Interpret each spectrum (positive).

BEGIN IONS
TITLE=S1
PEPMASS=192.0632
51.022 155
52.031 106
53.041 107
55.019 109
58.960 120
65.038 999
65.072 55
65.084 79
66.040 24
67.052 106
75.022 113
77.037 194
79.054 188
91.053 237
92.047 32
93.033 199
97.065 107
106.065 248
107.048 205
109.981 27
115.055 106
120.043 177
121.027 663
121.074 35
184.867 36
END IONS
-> Ion C10H10NO3+, likely [M+H]+ of C10H9NO3; structure open. This scan alone may not settle the call. (p = 0.74). Observed at 1493 s.
Fragment ions: 121.027 C7H5O2+ (loss of C3H5NO); 120.043 C7H6NO+ (loss of C3H4O2); 107.048 C7H7O+ (loss of C3H3NO2); 106.065 C7H8N+ (loss of C3H2O3); 93.033 C6H5O+ (loss of C4H5NO2); 91.053 C7H7+ (loss of C3H3NO3); 79.054 C6H7+ (loss of C4H3NO3); 77.037 C6H5+ (loss of C4H5NO3); 65.038 C5H5+ (loss of C5H5NO3); 51.022 C4H3+ (loss of C6H7NO3)

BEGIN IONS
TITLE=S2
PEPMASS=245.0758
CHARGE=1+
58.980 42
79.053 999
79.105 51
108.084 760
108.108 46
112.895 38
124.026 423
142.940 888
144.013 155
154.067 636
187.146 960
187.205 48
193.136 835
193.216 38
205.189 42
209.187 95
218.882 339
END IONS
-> Best ion formula, uncertain: C12H14NaO4+. This scan alone may not settle the call. Some main peaks are unassigned, so the spectrum may be mixed. Observed at 1495 s.

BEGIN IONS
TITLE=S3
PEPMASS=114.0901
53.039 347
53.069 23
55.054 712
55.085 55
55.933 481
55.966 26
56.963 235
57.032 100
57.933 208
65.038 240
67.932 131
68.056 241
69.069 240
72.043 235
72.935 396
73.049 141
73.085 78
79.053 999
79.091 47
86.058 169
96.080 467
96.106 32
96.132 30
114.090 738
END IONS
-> Ion C6H12NO+, likely [M+H]+ of C6H11NO; structure open. (p = 0.79). Observed at 1498 s.
Chance of each structure: Caprolactam, OC1=NCCCCC1 as [M+H]+: 0.09; Leucine, CC(C)CC(N)C(=O)O as [M+H-H2O]+: 0.07; 5-amino-2-methylidenepentanal, C=C(C=O)CCCN as [M+H]+: 0.03; none of these: 0.81
Fragment ions: 114.090 precursor; 96.080 C6H10N+ (loss of H2O); 79.053 C6H7+ (loss of H2O + NH3); 72.043 C3H6NO+ (loss of C3H6); 69.069 C5H9+ (loss of CH3NO); 65.038 C5H5+ (loss of CH7NO); 55.054 C4H7+ (loss of C2H5NO); 53.039 C4H5+ (loss of C2H7NO)

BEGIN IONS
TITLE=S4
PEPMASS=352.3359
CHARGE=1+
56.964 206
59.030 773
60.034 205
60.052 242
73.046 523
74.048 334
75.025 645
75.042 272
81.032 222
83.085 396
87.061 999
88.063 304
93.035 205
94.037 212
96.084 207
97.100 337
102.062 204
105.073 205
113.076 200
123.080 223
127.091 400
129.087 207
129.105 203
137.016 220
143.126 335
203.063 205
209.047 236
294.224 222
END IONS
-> Low-mass fragments fit 97.100 C7H13+, 83.085 C6H11+. Observed at 1500 s.

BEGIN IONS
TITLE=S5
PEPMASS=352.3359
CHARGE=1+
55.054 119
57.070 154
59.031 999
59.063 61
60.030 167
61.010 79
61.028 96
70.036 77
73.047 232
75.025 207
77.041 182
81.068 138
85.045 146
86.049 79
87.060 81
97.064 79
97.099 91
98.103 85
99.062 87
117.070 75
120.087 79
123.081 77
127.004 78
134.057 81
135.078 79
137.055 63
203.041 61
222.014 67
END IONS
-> Low-mass fragments fit 97.099 C7H13+, 61.028 C2H5O2+, 57.070 C4H9+, 55.054 C4H7+. Observed at 1501 s.

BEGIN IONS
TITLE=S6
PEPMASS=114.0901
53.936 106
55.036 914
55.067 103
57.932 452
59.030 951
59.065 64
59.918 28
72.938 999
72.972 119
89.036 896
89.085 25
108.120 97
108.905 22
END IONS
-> Composition C6H12NO+; not identified further. This scan alone may not settle the call. Some main peaks are unassigned, so the spectrum may be mixed. Observed at 1498 s.

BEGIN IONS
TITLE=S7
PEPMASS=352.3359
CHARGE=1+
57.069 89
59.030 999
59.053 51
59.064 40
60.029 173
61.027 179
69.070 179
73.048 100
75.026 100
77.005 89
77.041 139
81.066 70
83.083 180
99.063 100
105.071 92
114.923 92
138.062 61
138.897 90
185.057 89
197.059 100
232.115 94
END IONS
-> Low-mass fragments fit 69.070 C5H9+, 57.069 C4H9+. Observed at 1497 s.

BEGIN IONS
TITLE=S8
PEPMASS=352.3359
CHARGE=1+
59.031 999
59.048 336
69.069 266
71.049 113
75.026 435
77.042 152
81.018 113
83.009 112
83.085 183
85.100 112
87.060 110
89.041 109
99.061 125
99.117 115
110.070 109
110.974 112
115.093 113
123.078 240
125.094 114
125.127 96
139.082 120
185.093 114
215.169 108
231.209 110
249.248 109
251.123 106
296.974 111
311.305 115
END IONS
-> Low-mass fragments fit 110.070 C5H8N3+, 99.117 C7H15+, 85.100 C6H13+, 83.085 C6H11+, 69.069 C5H9+, 59.048 C3H7O+. Observed at 1496 s.

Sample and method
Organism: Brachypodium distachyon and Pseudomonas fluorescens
Instrument: 6520 Quadrupole Time-of-Flight LC/MS
Strain: Bd21 and SBW25
Material: plant growth solution
Study: Exometabolome of Brachypodium and rhizosphere Pseudomonas fluorescens with and without Fe
